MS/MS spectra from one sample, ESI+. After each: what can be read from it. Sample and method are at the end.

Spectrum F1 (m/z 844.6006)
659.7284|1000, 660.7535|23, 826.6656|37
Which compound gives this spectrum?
Composition C46H87NO10P+; not identified further. A better scan would help confirm this. Much of the strong signal is not assigned to this ion. It comes off at 31.4 min.

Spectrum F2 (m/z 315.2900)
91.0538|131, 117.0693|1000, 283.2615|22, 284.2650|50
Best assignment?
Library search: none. No confident formula. Small ions: 91.0538 C7H7+. It comes off at 31.1 min.

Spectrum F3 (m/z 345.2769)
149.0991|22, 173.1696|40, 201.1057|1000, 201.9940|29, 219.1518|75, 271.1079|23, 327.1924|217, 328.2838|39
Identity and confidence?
Ion formula probably C23H37O2+. A better scan would help confirm this. Much of the strong signal is not assigned to this ion. It comes off at 31.5 min.

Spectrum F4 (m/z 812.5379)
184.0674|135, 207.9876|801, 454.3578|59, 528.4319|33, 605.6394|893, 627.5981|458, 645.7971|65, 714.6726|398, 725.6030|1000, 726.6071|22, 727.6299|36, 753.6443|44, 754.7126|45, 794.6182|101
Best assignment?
Ion formula probably C44H79NO10P+. Much of the strong signal is not assigned to this ion. It comes off at 31.4 min.

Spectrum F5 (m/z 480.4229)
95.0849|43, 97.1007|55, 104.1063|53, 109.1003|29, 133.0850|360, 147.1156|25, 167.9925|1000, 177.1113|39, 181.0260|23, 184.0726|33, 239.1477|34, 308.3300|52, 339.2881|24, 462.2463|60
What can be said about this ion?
C26H58NO6+; most likely C26H54O6 as [M+NH4]+. No structure assigned. It comes off at 31.7 min.

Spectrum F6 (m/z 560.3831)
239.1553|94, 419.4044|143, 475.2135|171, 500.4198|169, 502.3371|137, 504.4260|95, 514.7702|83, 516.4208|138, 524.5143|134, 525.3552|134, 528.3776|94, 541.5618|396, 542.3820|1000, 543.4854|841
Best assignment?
Ion formula probably C34H55ClNO3+. It comes off at 31.6 min.

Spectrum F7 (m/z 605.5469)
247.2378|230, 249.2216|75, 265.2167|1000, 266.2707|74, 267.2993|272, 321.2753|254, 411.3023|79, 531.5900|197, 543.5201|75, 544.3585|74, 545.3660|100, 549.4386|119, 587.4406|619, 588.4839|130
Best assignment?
Ion formula probably C39H73O4+. It comes off at 31.2 min.

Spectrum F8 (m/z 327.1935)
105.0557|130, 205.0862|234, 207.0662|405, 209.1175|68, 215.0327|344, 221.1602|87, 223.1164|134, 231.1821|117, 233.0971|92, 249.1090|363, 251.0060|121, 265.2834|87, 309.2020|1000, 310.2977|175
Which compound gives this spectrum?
Composition C21H27O3+; not identified further. A better scan would help confirm this. Much of the strong signal is not assigned to this ion. It comes off at 31.2 min.

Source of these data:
Species: Homo sapiens
MS platform: LTQ Orbitrap Velos
Method: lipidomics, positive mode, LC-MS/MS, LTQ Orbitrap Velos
Time: 48 h
Treatment: icMERS-CoV infection
Material: primary human airway epithelial cells
Extract: MPLEx chloroform/methanol, lipid phase
Title: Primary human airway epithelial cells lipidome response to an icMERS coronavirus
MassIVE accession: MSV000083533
